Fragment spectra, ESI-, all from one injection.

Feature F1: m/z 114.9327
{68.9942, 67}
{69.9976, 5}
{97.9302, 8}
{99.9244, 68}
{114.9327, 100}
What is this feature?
Reads as inorganic or metal-containing ion. This scan alone may not settle the call. (p = 0.78) The spectrum may be mixed. Observed at 14.0 min. Energy setting: 21.5.

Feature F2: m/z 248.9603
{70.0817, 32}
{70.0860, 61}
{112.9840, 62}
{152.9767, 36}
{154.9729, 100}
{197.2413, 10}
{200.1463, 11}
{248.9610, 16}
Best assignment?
Reads as inorganic or metal-containing ion. (p = 0.80). Observed at 13.9 min. Energy setting: 21.5.

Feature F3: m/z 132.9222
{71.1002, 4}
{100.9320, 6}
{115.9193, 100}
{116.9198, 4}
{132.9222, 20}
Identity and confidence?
Reads as inorganic or metal-containing ion. This scan alone may not settle the call. (p = 0.78). Observed at 14.1 min. Energy setting: 21.5.

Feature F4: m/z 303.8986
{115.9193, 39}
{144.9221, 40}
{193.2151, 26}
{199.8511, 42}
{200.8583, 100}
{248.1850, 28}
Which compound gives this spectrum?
Reads as inorganic or metal-containing ion. (p = 0.80). Observed at 14.0 min. Energy setting: 21.5.

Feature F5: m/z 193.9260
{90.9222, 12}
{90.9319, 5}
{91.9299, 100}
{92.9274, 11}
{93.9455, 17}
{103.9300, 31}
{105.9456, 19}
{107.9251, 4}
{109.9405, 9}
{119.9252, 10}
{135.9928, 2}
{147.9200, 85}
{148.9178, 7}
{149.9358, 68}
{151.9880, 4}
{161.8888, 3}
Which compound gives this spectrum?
Reads as inorganic or metal-containing ion. (p = 0.80). Observed at 13.9 min. Energy setting: 21.5.

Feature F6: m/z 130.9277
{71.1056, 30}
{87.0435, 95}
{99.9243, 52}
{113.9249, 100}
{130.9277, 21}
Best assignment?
Reads as inorganic or metal-containing ion. (p = 0.80) The spectrum may be mixed. Observed at 14.1 min. Energy setting: 21.5.

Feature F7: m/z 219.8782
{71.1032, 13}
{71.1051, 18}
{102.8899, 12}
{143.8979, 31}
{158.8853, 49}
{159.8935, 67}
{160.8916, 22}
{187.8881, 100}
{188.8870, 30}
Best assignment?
Reads as inorganic or metal-containing ion. (p = 0.80). Observed at 14.1 min. Energy setting: 21.5.

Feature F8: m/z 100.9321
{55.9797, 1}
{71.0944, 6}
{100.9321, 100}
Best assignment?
Reads as inorganic or metal-containing ion. This scan alone may not settle the call. (p = 0.77). Observed at 14.0 min. Energy setting: 21.5.

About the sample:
Species: Solanum lycopersicum
Acquired on: Thermo Q Exactive Plus Orbitrap
Study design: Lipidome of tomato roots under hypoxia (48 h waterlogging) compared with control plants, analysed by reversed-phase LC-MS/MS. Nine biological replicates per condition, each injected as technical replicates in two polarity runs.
Sample: extract: isopropanol/chloroform/methanol lipid extraction; treatment: control (no waterlogging); method: C30 reversed phase, negative mode; material: roots; strain: Moneymaker
Title: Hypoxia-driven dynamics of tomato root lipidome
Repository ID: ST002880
